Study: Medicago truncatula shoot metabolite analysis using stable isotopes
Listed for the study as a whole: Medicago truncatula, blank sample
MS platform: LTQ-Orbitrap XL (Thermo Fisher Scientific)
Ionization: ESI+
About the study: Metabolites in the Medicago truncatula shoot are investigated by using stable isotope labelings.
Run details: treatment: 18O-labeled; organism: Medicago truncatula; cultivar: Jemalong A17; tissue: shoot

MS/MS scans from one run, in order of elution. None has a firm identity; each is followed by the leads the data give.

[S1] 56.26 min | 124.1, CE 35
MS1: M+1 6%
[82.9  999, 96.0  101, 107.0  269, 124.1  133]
Ion formula probably C6H10N3+. The call may need more than this one scan.

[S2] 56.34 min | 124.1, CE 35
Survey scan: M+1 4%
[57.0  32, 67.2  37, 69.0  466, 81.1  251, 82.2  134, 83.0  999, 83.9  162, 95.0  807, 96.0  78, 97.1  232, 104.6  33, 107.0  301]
Ion formula probably C6H10N3+. The call may need more than this one scan.

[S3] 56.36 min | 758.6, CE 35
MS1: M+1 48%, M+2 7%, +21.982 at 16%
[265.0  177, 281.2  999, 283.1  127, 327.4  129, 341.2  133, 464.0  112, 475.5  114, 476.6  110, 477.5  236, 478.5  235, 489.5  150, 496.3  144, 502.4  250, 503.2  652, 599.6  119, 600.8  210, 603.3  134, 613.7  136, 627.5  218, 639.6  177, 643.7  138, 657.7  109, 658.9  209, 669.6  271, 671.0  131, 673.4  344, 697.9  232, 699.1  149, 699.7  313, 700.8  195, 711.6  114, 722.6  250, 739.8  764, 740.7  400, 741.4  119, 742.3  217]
Ion formula probably C42H81NO8P+. The call may need more than this one scan.

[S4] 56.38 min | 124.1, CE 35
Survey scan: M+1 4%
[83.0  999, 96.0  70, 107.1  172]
Ion formula probably C6H10N3+. The call may need more than this one scan.

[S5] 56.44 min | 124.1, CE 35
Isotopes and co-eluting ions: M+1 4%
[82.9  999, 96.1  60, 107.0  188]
Ion formula probably C6H10N3+. The call may need more than this one scan.

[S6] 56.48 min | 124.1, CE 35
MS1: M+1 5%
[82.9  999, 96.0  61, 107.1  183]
Ion formula probably C6H10N3+. The call may need more than this one scan.
